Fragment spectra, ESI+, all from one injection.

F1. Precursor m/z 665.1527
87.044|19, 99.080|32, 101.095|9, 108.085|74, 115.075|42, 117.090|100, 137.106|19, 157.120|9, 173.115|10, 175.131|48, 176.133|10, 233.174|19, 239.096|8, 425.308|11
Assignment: Fragments with one fitting formula: 87.044 C4H7O2+. Retention time: 8.5 min.

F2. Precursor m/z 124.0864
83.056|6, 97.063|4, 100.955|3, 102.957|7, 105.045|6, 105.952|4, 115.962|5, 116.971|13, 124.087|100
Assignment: Likely inorganic or metal-containing ion. (p = 0.80). Retention time: 8.5 min.

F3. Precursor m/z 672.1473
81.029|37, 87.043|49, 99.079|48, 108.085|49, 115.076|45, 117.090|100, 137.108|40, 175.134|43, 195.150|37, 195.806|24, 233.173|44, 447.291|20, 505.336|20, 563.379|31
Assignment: Fragments with one fitting formula: 137.108 C8H13N2+, 115.076 C6H11O2+, 87.043 C4H7O2+. Retention time: 8.5 min.

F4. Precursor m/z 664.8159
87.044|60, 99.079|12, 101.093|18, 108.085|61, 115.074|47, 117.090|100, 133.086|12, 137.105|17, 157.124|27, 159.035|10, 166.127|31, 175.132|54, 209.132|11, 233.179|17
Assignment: Fragments with one fitting formula: 87.044 C4H7O2+. Retention time: 8.5 min.

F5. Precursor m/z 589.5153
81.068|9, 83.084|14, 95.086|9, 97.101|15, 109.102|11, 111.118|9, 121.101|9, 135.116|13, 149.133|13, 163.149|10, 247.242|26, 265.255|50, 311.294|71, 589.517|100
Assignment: Ion C36H70NaO4+, likely [M+Na]+ of C36H70O4; structure open. Class: Fatty Acyls. (p = 0.73). Retention time: 8.7 min.
Fragment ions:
- 589.517: precursor
- 311.294: C20H39O2+
- 265.255: C18H33O+
- 163.149: C12H19+
- 149.133: C11H17+
- 135.116: C10H15+
- 121.101: C9H13+
- 111.118: C8H15+
- 109.102: C8H13+
- 97.101: C7H13+
- 95.086: C7H11+

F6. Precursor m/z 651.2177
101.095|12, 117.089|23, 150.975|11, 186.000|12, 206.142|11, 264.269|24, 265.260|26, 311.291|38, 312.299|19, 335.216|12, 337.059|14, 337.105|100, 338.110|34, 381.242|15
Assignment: Tentative composition C36H36NaO10+. This scan alone may not settle the call. Retention time: 8.9 min.

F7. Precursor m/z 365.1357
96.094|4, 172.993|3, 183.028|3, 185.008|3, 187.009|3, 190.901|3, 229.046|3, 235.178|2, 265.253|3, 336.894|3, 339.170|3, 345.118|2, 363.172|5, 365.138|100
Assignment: Tentative composition C20H22NaO5+. This scan alone may not settle the call. Retention time: 8.9 min.

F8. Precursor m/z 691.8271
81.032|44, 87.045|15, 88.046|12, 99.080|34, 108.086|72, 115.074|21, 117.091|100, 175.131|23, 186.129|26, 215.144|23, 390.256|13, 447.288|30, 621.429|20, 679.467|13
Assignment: Fragments with one fitting formula: 87.045 C4H7O2+. Retention time: 8.9 min.

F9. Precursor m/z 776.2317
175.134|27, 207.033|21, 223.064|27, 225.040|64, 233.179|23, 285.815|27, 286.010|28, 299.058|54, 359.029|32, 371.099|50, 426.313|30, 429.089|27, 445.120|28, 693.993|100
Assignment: Likely siloxane background ion. This scan alone may not settle the call. (p = 0.93). Retention time: 9.0 min.

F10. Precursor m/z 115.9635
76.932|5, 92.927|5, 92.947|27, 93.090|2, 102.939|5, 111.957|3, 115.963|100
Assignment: Likely inorganic or metal-containing ion. This scan alone may not settle the call. (p = 0.65). Retention time: 9.0 min.

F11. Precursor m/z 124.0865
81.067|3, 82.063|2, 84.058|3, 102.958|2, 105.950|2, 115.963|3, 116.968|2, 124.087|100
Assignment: Tentative composition C6H10N3+. This scan alone may not settle the call. Retention time: 9.1 min.

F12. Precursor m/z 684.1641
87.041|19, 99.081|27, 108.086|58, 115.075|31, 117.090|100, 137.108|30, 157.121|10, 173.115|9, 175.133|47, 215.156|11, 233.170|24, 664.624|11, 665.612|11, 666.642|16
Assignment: Fragments with one fitting formula: 137.108 C8H13N2+. Retention time: 9.1 min.

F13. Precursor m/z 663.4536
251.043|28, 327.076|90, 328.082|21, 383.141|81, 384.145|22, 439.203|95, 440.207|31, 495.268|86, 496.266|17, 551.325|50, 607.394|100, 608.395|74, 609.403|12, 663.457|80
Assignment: Likely Tris(2,4-di-tert-butylphenyl)phosphate, CC(C)(C)c1ccc(OP(=O)(Oc2ccc(C(C)(C)C)cc2C(C)(C)C)Oc2ccc(C(C)(C)C)cc2C(C)(C)C)c(C(C)(C)C)c1 (C42H63O4P, [M+H]+). Class: Organic phosphoric acids and derivatives. (p = 0.76). Retention time: 9.1 min.
Fragment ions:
- 663.457: precursor
- 609.403: C38H58O4P+ (C4H6 lost)
- 607.394: C38H56O4P+ (C4H8 lost)
- 551.325: C34H48O4P+
- 495.268: C30H40O4P+
- 439.203: C26H32O4P+
- 383.141: C22H24O4P+
- 327.076: C18H16O4P+
Ranked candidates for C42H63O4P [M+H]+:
- Tris(2,4-di-tert-butylphenyl)phosphate, CC(C)(C)c1ccc(OP(=O)(Oc2ccc(C(C)(C)C)cc2C(C)(C)C)Oc2ccc(C(C)(C)C)cc2C(C)(C)C)c(C(C)(C)C)c1: 76%
- none of these: 24%

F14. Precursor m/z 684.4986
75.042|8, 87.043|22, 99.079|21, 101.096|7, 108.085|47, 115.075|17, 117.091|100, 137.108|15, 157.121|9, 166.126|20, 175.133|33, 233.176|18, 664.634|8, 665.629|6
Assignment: Fragments with one fitting formula: 137.108 C8H13N2+, 87.043 C4H7O2+. Retention time: 9.1 min.

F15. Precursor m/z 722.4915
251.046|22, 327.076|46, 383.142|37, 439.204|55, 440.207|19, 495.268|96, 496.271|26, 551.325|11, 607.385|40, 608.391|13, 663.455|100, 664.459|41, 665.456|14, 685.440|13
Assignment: Tentative composition C44H69NO5P+. (p = 0.58). Retention time: 9.1 min.
Fragment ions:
- 665.456: C41H64NO4P+•
- 663.455: C42H64O4P+ (C2H5NO lost)
- 495.268: C30H40O4P+
- 439.204: C26H32O4P+
- 251.046: C12H12O4P+

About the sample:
Acquired on: maXis
Run type: blank
Title: CMI - UVA Fecal Metabolomics 10.11.2018
